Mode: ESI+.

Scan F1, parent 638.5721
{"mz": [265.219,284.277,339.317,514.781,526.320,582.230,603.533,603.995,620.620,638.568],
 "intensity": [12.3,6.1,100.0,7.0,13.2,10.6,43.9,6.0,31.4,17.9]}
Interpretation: Best ion formula, uncertain: C39H76NO5+. Much of the strong signal is not assigned to this ion. Retention time: 35.8 min.

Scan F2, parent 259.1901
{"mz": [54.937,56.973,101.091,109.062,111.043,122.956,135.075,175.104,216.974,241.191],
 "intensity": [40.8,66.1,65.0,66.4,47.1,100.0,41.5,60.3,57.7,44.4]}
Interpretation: Best ion formula, uncertain: C14H27O4+. Much of the strong signal is not assigned to this ion. Retention time: 35.8 min.

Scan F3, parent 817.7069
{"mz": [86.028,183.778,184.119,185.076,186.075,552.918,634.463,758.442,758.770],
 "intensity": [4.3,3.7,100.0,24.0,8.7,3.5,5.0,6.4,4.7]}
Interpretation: Best ion formula, uncertain: C47H96N2O6P+. The selected precursor is its M+2 isotope peak. Retention time: 35.8 min.

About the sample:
Organism: Homo sapiens
MS platform: Orbitrap Eclipse
Study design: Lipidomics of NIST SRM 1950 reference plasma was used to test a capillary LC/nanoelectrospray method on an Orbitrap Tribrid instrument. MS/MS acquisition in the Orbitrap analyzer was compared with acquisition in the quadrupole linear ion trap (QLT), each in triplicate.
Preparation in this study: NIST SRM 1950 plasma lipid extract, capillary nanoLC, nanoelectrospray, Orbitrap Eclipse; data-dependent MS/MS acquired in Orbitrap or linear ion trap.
This injection: material: plasma (NIST SRM 1950 reference material); method: MS/MS in quadrupole linear ion trap
Dataset: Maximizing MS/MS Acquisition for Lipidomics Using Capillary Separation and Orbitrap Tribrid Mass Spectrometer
